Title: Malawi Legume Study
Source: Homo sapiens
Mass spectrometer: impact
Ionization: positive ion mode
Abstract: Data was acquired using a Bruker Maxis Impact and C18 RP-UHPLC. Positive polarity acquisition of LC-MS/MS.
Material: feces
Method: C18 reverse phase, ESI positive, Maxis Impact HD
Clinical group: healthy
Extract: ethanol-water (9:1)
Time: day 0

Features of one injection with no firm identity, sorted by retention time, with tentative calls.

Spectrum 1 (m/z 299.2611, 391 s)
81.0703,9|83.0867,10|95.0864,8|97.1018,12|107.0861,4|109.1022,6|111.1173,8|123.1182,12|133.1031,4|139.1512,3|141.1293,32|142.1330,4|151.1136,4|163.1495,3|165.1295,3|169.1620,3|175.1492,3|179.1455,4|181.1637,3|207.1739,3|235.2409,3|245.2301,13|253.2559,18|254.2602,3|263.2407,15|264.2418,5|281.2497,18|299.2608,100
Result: Likely formula C18H34O3 ([M+H]+, ion C18H35O3+). Estimated probability 0.89.
Ranked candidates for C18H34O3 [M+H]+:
  10-Oxooctadecanoic acid, CCCCCCCCC(=O)CCCCCCCCC(=O)O: 26%
  FA 18:1+1O, CCCCCCCCC1OC1CCCCCCCC(=O)O: 5%
  not listed: 69%
Annotated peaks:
  81.0703 = C6H9+
  83.0867 = C6H11+
  95.0864 = C7H11+
  97.1018 = C7H13+
  107.0861 = C8H11+
  109.1022 = C8H13+
  111.1173 = C8H15+
  123.1182 = C9H15+
  133.1031 = C10H13+
  141.1293 = C9H17O+
  151.1136 = C10H15O+
  163.1495 = C12H19+
  235.2409 = C17H31+ (CH2O2 + H2O lost)
  245.2301 = C18H29+ (3 H2O lost)
  253.2559 = C17H33O+ (CH2O2 lost)
  263.2407 = C18H31O+ (2 H2O lost)
  281.2497 = C18H33O2+ (H2O lost)
  299.2608 = C18H35O3+ precursor

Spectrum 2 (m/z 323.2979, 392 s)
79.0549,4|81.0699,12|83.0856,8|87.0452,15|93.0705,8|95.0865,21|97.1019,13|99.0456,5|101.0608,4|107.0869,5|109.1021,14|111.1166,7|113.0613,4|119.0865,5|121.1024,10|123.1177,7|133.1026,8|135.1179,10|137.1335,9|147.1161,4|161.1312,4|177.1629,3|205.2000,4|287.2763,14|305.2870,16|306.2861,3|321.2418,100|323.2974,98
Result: Composition C21H39O2+; not identified further. This scan alone may not settle the call. Estimated probability 0.97.
Annotated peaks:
  79.0549 = C6H7+
  81.0699 = C6H9+
  83.0856 = C6H11+
  87.0452 = C4H7O2+
  93.0705 = C7H9+
  95.0865 = C7H11+
  97.1019 = C7H13+
  99.0456 = C5H7O2+
  107.0869 = C8H11+
  109.1021 = C8H13+
  111.1166 = C8H15+
  119.0865 = C9H11+
  121.1024 = C9H13+
  123.1177 = C9H15+
  133.1026 = C10H13+
  135.1179 = C10H15+
  137.1335 = C10H17+
  287.2763 = C21H35+ (2 H2O lost)
  305.2870 = C21H37O+ (H2O lost)
  323.2974 = C21H39O2+ precursor

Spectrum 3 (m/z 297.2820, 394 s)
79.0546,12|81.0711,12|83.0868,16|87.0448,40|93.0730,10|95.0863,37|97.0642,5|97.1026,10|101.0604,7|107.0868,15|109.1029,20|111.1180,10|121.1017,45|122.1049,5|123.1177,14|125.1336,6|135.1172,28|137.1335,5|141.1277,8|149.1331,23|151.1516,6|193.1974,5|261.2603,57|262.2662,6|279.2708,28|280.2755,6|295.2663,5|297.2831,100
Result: Likely formula C19H36O2 ([M+H]+, ion C19H37O2+). Estimated probability 0.80.
Annotated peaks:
  79.0546 = C6H7+
  81.0711 = C6H9+
  83.0868 = C6H11+
  87.0448 = C4H7O2+
  95.0863 = C7H11+
  97.0642 = C6H9O+
  97.1026 = C7H13+
  101.0604 = C5H9O2+
  107.0868 = C8H11+
  109.1029 = C8H13+
  111.1180 = C8H15+
  121.1017 = C9H13+
  123.1177 = C9H15+
  125.1336 = C9H17+
  135.1172 = C10H15+
  137.1335 = C10H17+
  141.1277 = C9H17O+
  149.1331 = C11H17+
  193.1974 = C14H25+
  261.2603 = C19H33+ (2 H2O lost)
  279.2708 = C19H35O+ (H2O lost)
  297.2831 = C19H37O2+ precursor

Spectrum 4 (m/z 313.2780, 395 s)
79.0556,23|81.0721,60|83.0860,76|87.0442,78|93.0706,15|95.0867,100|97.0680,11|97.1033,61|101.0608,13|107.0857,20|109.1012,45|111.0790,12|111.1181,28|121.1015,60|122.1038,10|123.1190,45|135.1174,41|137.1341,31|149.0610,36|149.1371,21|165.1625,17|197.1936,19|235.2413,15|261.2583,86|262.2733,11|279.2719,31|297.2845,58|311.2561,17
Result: Composition C19H37O3+; not identified further. This scan alone may not settle the call. Estimated probability 0.94.
Annotated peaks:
  79.0556 = C6H7+
  81.0721 = C6H9+
  83.0860 = C6H11+
  87.0442 = C4H7O2+
  93.0706 = C7H9+
  95.0867 = C7H11+
  97.1033 = C7H13+
  101.0608 = C5H9O2+
  107.0857 = C8H11+
  109.1012 = C8H13+
  111.1181 = C8H15+
  121.1015 = C9H13+
  123.1190 = C9H15+
  135.1174 = C10H15+
  137.1341 = C10H17+
  197.1936 = C13H25O+
  235.2413 = C17H31+ (C2H6O3 lost)

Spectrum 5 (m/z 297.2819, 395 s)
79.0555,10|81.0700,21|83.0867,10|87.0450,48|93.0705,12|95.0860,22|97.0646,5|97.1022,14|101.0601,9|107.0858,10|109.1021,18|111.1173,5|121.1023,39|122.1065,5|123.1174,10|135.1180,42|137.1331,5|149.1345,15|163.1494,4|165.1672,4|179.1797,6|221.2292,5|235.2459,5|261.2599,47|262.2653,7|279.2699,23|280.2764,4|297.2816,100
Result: Likely formula C19H36O2 ([M+H]+, ion C19H37O2+). Estimated probability 0.81.
Annotated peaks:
  79.0555 = C6H7+
  81.0700 = C6H9+
  83.0867 = C6H11+
  87.0450 = C4H7O2+
  93.0705 = C7H9+
  95.0860 = C7H11+
  97.0646 = C6H9O+
  97.1022 = C7H13+
  101.0601 = C5H9O2+
  107.0858 = C8H11+
  109.1021 = C8H13+
  111.1173 = C8H15+
  121.1023 = C9H13+
  123.1174 = C9H15+
  135.1180 = C10H15+
  137.1331 = C10H17+
  149.1345 = C11H17+
  163.1494 = C12H19+
  179.1797 = C13H23+
  221.2292 = C16H29+ (C3H8O2 lost)
  235.2459 = C17H31+ (C2H6O2 lost)
  261.2599 = C19H33+ (2 H2O lost)
  279.2699 = C19H35O+ (H2O lost)
  297.2816 = C19H37O2+ precursor

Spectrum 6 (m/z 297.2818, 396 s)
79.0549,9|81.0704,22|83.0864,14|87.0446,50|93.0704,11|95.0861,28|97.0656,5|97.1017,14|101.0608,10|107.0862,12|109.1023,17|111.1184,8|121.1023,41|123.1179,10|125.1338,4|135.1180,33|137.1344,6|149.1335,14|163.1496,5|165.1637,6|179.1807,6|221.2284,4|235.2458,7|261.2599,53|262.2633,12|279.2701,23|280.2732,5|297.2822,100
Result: Likely formula C19H36O2 ([M+H]+, ion C19H37O2+). Estimated probability 0.81.
Annotated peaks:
  79.0549 = C6H7+
  81.0704 = C6H9+
  83.0864 = C6H11+
  87.0446 = C4H7O2+
  93.0704 = C7H9+
  95.0861 = C7H11+
  97.0656 = C6H9O+
  97.1017 = C7H13+
  101.0608 = C5H9O2+
  107.0862 = C8H11+
  109.1023 = C8H13+
  111.1184 = C8H15+
  121.1023 = C9H13+
  123.1179 = C9H15+
  125.1338 = C9H17+
  135.1180 = C10H15+
  137.1344 = C10H17+
  149.1335 = C11H17+
  163.1496 = C12H19+
  165.1637 = C12H21+
  179.1807 = C13H23+
  221.2284 = C16H29+ (C3H8O2 lost)
  235.2458 = C17H31+ (C2H6O2 lost)
  261.2599 = C19H33+ (2 H2O lost)
  279.2701 = C19H35O+ (H2O lost)
  297.2822 = C19H37O2+ precursor

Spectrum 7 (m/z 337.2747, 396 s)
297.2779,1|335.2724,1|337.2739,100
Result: Tentative composition C21H37O3+. This scan alone may not settle the call.

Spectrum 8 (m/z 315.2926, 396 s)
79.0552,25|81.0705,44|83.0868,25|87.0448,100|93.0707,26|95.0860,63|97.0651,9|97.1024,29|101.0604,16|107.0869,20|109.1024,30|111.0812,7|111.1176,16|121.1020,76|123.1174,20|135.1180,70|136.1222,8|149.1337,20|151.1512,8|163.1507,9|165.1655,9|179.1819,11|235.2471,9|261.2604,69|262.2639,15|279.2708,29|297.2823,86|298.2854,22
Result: Tentative composition C19H39O3+. Another ion of the same compound would help confirm this. Estimated probability 0.83.
Annotated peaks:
  79.0552 = C6H7+
  81.0705 = C6H9+
  83.0868 = C6H11+
  87.0448 = C4H7O2+
  93.0707 = C7H9+
  95.0860 = C7H11+
  97.0651 = C6H9O+
  97.1024 = C7H13+
  101.0604 = C5H9O2+
  107.0869 = C8H11+
  109.1024 = C8H13+
  111.0812 = C7H11O+
  111.1176 = C8H15+
  121.1020 = C9H13+
  123.1174 = C9H15+
  135.1180 = C10H15+
  149.1337 = C11H17+
  163.1507 = C12H19+
  165.1655 = C12H21+
  261.2604 = C19H33+ (3 H2O lost)
  279.2708 = C19H35O+ (2 H2O lost)
  297.2823 = C19H37O2+ (H2O lost)

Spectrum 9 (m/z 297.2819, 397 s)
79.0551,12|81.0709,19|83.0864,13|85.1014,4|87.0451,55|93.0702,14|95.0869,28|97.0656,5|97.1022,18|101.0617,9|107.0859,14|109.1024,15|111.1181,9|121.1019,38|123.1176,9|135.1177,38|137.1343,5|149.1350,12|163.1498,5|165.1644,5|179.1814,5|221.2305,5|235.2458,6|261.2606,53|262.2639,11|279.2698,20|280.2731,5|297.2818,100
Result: Likely formula C19H36O2 ([M+H]+, ion C19H37O2+). Estimated probability 0.81.
Annotated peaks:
  79.0551 = C6H7+
  81.0709 = C6H9+
  83.0864 = C6H11+
  85.1014 = C6H13+
  87.0451 = C4H7O2+
  93.0702 = C7H9+
  95.0869 = C7H11+
  97.0656 = C6H9O+
  97.1022 = C7H13+
  101.0617 = C5H9O2+
  107.0859 = C8H11+
  109.1024 = C8H13+
  111.1181 = C8H15+
  121.1019 = C9H13+
  123.1176 = C9H15+
  135.1177 = C10H15+
  137.1343 = C10H17+
  149.1350 = C11H17+
  163.1498 = C12H19+
  165.1644 = C12H21+
  179.1814 = C13H23+
  235.2458 = C17H31+ (C2H6O2 lost)
  261.2606 = C19H33+ (2 H2O lost)
  279.2698 = C19H35O+ (H2O lost)
  297.2818 = C19H37O2+ precursor

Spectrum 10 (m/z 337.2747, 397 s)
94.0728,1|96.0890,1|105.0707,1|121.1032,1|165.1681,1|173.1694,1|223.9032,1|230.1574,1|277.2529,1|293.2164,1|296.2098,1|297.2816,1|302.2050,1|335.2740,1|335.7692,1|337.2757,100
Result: Composition C21H37O3+; not identified further. This scan alone may not settle the call.

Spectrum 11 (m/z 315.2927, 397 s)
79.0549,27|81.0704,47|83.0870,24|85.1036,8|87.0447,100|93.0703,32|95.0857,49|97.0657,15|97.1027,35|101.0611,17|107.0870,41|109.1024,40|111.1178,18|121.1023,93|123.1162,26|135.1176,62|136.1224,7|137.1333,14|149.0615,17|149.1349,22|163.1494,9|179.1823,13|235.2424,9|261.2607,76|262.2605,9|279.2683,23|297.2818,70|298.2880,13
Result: Tentative composition C19H39O3+. Another ion of the same compound would help confirm this. Estimated probability 0.82.
Annotated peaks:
  79.0549 = C6H7+
  81.0704 = C6H9+
  83.0870 = C6H11+
  85.1036 = C6H13+
  87.0447 = C4H7O2+
  93.0703 = C7H9+
  95.0857 = C7H11+
  97.0657 = C6H9O+
  97.1027 = C7H13+
  101.0611 = C5H9O2+
  107.0870 = C8H11+
  109.1024 = C8H13+
  111.1178 = C8H15+
  121.1023 = C9H13+
  123.1162 = C9H15+
  135.1176 = C10H15+
  137.1333 = C10H17+
  149.1349 = C11H17+
  163.1494 = C12H19+
  235.2424 = C17H31+ (C2H8O3 lost)
  261.2607 = C19H33+ (3 H2O lost)
  279.2683 = C19H35O+ (2 H2O lost)
  297.2818 = C19H37O2+ (H2O lost)

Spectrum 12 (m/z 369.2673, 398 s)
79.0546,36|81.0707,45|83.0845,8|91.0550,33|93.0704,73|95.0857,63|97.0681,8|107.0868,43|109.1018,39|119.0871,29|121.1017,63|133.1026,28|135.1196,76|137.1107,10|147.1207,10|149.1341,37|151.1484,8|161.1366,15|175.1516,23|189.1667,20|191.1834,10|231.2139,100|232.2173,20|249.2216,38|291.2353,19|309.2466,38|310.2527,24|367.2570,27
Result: Likely formula C21H36O5 ([M+H]+, ion C21H37O5+). Estimated probability 0.76.
Ranked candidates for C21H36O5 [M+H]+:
  1,4r-diacetoxy-2r-hydroxy-n-heptadec-16-yne, C#CCCCCCCCCCCCC(CC(O)COC(C)=O)OC(C)=O: 14%
  not listed: 86%
Annotated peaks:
  79.0546 = C6H7+
  81.0707 = C6H9+
  83.0845 = C6H11+
  91.0550 = C7H7+
  93.0704 = C7H9+
  95.0857 = C7H11+
  107.0868 = C8H11+
  109.1018 = C8H13+
  119.0871 = C9H11+
  121.1017 = C9H13+
  133.1026 = C10H13+
  135.1196 = C10H15+
  149.1341 = C11H17+
  151.1484 = C11H19+
  189.1667 = C14H21+
  231.2139 = C17H27+
  249.2216 = C17H29O+
  291.2353 = C19H31O2+ (C2H6O3 lost)
  309.2466 = C19H33O3+ (C2H4O2 lost)

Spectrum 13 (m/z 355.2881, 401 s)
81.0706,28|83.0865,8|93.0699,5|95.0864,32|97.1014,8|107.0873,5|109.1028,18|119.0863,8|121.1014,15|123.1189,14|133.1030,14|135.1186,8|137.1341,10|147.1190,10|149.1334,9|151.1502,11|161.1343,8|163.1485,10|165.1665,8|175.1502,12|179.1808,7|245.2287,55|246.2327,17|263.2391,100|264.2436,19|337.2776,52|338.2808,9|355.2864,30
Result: Likely the lipid MG 18:2 (C21H38O4, [M+H]+). Estimated probability 0.76.
Annotated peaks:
  81.0706 = C6H9+
  83.0865 = C6H11+
  93.0699 = C7H9+
  95.0864 = C7H11+
  97.1014 = C7H13+
  107.0873 = C8H11+
  109.1028 = C8H13+
  119.0863 = C9H11+
  121.1014 = C9H13+
  123.1189 = C9H15+
  133.1030 = C10H13+
  135.1186 = C10H15+
  137.1341 = C10H17+
  147.1190 = C11H15+
  149.1334 = C11H17+
  151.1502 = C11H19+
  161.1343 = C12H17+
  163.1485 = C12H19+
  165.1665 = C12H21+
  175.1502 = C13H19+
  179.1808 = C13H23+
  245.2287 = C18H29+
  263.2391 = C18H31O+ (C3H8O3 lost)
  337.2776 = C21H37O3+ (H2O lost)
  355.2864 = C21H39O4+ precursor

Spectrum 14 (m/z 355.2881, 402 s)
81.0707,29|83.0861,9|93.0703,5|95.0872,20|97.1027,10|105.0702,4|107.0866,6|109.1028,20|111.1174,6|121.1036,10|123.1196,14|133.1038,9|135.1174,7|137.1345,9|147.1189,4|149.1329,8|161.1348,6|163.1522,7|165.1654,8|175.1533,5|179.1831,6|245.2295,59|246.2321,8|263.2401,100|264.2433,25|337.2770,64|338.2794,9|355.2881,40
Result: Likely the lipid MG 18:2 (C21H38O4, [M+H]+). Estimated probability 0.76.
Annotated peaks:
  81.0707 = C6H9+
  83.0861 = C6H11+
  93.0703 = C7H9+
  95.0872 = C7H11+
  97.1027 = C7H13+
  105.0702 = C8H9+
  107.0866 = C8H11+
  109.1028 = C8H13+
  111.1174 = C8H15+
  121.1036 = C9H13+
  133.1038 = C10H13+
  135.1174 = C10H15+
  137.1345 = C10H17+
  147.1189 = C11H15+
  149.1329 = C11H17+
  161.1348 = C12H17+
  165.1654 = C12H21+
  245.2295 = C18H29+
  263.2401 = C18H31O+ (C3H8O3 lost)
  337.2770 = C21H37O3+ (H2O lost)
  355.2881 = C21H39O4+ precursor

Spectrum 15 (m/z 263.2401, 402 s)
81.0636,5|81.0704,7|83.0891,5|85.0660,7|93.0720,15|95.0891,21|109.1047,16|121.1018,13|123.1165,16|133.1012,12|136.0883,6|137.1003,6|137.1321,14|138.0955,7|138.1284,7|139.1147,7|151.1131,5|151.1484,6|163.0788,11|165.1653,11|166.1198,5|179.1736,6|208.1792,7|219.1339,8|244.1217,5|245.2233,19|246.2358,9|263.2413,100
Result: Tentative composition C18H31O+. This scan alone may not settle the call.

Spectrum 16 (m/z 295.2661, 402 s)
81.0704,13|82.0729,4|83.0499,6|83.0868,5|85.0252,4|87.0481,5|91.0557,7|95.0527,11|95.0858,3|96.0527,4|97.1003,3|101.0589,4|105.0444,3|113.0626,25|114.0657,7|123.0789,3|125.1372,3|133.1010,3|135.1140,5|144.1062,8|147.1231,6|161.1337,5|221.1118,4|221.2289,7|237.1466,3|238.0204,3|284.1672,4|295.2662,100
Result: Composition C19H35O2+; not identified further. This scan alone may not settle the call.

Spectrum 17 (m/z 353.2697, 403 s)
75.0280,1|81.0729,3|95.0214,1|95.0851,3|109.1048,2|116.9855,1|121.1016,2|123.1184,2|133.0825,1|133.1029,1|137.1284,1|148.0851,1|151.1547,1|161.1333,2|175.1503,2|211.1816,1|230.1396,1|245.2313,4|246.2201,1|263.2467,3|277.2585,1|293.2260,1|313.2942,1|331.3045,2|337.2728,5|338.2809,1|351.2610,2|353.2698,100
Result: Tentative composition C21H37O4+. This scan alone may not settle the call.

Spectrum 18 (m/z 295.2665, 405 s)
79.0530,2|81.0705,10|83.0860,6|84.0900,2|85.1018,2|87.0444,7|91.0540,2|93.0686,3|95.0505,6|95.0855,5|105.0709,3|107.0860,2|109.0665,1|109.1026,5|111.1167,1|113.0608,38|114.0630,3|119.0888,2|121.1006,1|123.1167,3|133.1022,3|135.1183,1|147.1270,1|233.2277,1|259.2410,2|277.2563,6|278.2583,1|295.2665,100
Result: Likely formula C19H34O2 ([M+H]+, ion C19H35O2+). Estimated probability 0.71.
Annotated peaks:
  79.0530 = C6H7+
  81.0705 = C6H9+
  83.0860 = C6H11+
  85.1018 = C6H13+
  87.0444 = C4H7O2+
  91.0540 = C7H7+
  93.0686 = C7H9+
  95.0505 = C6H7O+
  95.0855 = C7H11+
  105.0709 = C8H9+
  107.0860 = C8H11+
  109.1026 = C8H13+
  113.0608 = C6H9O2+
  123.1167 = C9H15+
  133.1022 = C10H13+
  277.2563 = C19H33O+ (H2O lost)
  295.2665 = C19H35O2+ precursor

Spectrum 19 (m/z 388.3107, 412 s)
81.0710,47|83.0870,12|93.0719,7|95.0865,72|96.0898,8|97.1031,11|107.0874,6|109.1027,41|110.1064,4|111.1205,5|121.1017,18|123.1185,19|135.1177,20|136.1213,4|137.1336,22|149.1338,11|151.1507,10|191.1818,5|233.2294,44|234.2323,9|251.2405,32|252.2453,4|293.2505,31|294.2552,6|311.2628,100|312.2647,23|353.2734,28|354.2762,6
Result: [M+NH4]+ of C21H38O5; a weak lead is 1,4r-diacetoxy-2r-hydroxy-n-heptadeca-16-ene, C=CCCCCCCCCCCCC(CC(O)COC(C)=O)OC(C)=O or something close to it. Estimated probability 0.51.
Ranked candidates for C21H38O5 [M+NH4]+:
  1,4r-diacetoxy-2r-hydroxy-n-heptadeca-16-ene, C=CCCCCCCCCCCCC(CC(O)COC(C)=O)OC(C)=O: 30%
  [(2R,4R)-2-acetyloxy-1-hydroxyheptadec-16-en-4-yl] acetate, C=CCCCCCCCCCCCC(CC(CO)OC(C)=O)OC(C)=O: 12%
  (9-acetyloxy-17-oxoheptadecan-8-yl) acetate, CCCCCCCC(OC(C)=O)C(CCCCCCCC=O)OC(C)=O: 6%
  1,2r-diacetoxy-4r-hydroxy-n-heptadeca-16-ene, C=CCCCCCCCCCCCC(O)CC(COC(C)=O)OC(C)=O: 5%
  not listed: 47%
Annotated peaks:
  81.0710 = C6H9+
  83.0870 = C6H11+
  93.0719 = C7H9+
  95.0865 = C7H11+
  97.1031 = C7H13+
  107.0874 = C8H11+
  109.1027 = C8H13+
  121.1017 = C9H13+
  123.1185 = C9H15+
  135.1177 = C10H15+
  137.1336 = C10H17+
  149.1338 = C11H17+
  151.1507 = C11H19+
  191.1818 = C14H23+
  251.2405 = C17H31O+
  293.2505 = C19H33O2+ (C2H9NO3 lost)
  311.2628 = C19H35O3+ (C2H7NO2 lost)
  353.2734 = C21H37O4+ (H2O + NH3 lost)
